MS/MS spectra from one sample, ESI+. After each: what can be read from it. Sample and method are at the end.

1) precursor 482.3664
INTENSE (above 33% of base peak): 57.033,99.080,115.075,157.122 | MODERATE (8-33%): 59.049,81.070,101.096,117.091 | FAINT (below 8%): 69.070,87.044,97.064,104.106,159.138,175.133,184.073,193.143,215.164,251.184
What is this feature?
Likely formula C24H48O8 ([M+NH4]+, ion C24H52NO8+). Likely class: Organooxygen compounds. Retention time: 967 s.
Assigned peaks: m/z 57.033 C3H5O+; m/z 59.049 C3H7O+; m/z 81.070 C6H9+; m/z 97.064 C6H9O+; m/z 99.080 C6H11O+; m/z 101.096 C6H13O+; m/z 115.075 C6H11O2+; m/z 117.091 C6H13O2+; m/z 157.122 C9H17O2+; m/z 175.133 C9H19O3+; m/z 215.164 C12H23O3+
Chance of each structure for C24H48O8 [M+NH4]+: 0.22 C=CCOCC(C)OCC(C)OCC(C)OCC(C)OCC(C)OCC(C)OCC(C)O (in silico); 0.78 none of these

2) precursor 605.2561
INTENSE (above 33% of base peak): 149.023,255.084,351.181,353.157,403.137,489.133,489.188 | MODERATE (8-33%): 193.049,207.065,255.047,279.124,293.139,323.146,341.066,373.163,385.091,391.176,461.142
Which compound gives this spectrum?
Best ion formula, uncertain: C31H41O12+. This scan alone may not settle the call. Retention time: 968 s.

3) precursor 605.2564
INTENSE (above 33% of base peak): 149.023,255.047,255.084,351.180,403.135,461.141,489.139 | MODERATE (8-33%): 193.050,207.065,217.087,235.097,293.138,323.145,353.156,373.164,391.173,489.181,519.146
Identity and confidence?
Best ion formula, uncertain: C31H41O12+. This scan alone may not settle the call. Retention time: 970 s.

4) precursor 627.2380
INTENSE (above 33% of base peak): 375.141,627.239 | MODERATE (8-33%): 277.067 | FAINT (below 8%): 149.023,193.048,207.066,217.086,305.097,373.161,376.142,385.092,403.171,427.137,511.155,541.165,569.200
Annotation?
Likely formula C31H40O12 ([M+Na]+, ion C31H40NaO12+). Retention time: 973 s.
Assigned peaks: m/z 149.023 C8H5O3+; m/z 277.067 C12H14NaO6+; m/z 373.161 C19H26NaO6+; m/z 375.141 C18H24NaO7+; m/z 403.171 C20H28NaO7+; m/z 427.137 C23H23O8+; m/z 511.155 C25H28NaO10+; m/z 541.165 C26H30NaO11+ (C5H10O lost); m/z 627.239 precursor

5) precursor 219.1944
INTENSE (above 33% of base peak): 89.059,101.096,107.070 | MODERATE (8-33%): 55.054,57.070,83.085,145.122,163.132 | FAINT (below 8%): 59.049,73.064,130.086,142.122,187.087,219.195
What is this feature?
[M+H]+ of C12H26O3, probably 1-[2-(2-butoxyethoxy)ethoxy]butane, CCCCOCCOCCOCCCC. Likely class: Organooxygen compounds. Retention time: 978 s.
Assigned peaks: m/z 55.054 C4H7+; m/z 57.070 C4H9+ (piece *CCCC); m/z 83.085 C6H11+; m/z 101.096 C6H13O+ (piece *CCOCCCC); m/z 107.070 C4H11O3+; m/z 145.122 C8H17O2+ (piece *CCOCCOCCCC); m/z 163.132 C8H19O3+ (piece *OCCOCCOCCCC); m/z 219.195 precursor
Chance of each structure for C12H26O3 [M+H]+: 0.72 1-[2-(2-butoxyethoxy)ethoxy]butane, CCCCOCCOCCOCCCC; 0.28 none of these

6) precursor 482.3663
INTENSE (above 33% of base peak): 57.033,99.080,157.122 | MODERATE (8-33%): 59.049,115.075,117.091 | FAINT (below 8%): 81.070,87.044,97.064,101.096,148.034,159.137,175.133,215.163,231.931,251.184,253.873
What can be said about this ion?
Likely formula C24H48O8 ([M+NH4]+, ion C24H52NO8+). Likely class: Organooxygen compounds. Retention time: 979 s.
Assigned peaks: m/z 57.033 C3H5O+; m/z 59.049 C3H7O+; m/z 81.070 C6H9+; m/z 97.064 C6H9O+; m/z 99.080 C6H11O+; m/z 101.096 C6H13O+; m/z 115.075 C6H11O2+; m/z 117.091 C6H13O2+; m/z 157.122 C9H17O2+
Chance of each structure for C24H48O8 [M+NH4]+: 0.22 C=CCOCC(C)OCC(C)OCC(C)OCC(C)OCC(C)OCC(C)OCC(C)O (in silico); 0.78 none of these

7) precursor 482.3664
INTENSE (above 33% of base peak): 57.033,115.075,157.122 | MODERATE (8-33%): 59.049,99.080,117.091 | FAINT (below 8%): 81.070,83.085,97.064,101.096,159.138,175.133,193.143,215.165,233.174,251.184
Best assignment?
Likely formula C24H48O8 ([M+NH4]+, ion C24H52NO8+). Likely class: Organooxygen compounds. Retention time: 980 s.
Assigned peaks: m/z 57.033 C3H5O+; m/z 59.049 C3H7O+; m/z 81.070 C6H9+; m/z 99.080 C6H11O+; m/z 101.096 C6H13O+; m/z 115.075 C6H11O2+; m/z 117.091 C6H13O2+; m/z 157.122 C9H17O2+; m/z 175.133 C9H19O3+
Chance of each structure for C24H48O8 [M+NH4]+: 0.22 C=CCOCC(C)OCC(C)OCC(C)OCC(C)OCC(C)OCC(C)OCC(C)O (in silico); 0.78 none of these

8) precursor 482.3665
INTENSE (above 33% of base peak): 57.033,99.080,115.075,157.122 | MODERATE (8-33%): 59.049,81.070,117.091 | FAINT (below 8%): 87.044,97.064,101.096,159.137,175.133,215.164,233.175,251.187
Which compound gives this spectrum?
Likely formula C24H48O8 ([M+NH4]+, ion C24H52NO8+). Likely class: Organooxygen compounds. Retention time: 990 s.
Assigned peaks: m/z 57.033 C3H5O+; m/z 59.049 C3H7O+; m/z 81.070 C6H9+; m/z 99.080 C6H11O+; m/z 101.096 C6H13O+; m/z 115.075 C6H11O2+; m/z 117.091 C6H13O2+; m/z 157.122 C9H17O2+; m/z 175.133 C9H19O3+
Chance of each structure for C24H48O8 [M+NH4]+: 0.22 C=CCOCC(C)OCC(C)OCC(C)OCC(C)OCC(C)OCC(C)OCC(C)O (in silico); 0.78 none of these

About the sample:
Source given for the study: environmental samples
Instrument: LTQ Orbitrap Elite
Study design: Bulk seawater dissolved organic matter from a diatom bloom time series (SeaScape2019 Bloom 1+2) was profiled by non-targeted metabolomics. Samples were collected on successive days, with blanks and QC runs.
Extract: solid phase extraction, PPL 200 mg
Material: bulk seawater dissolved organic matter
Dataset: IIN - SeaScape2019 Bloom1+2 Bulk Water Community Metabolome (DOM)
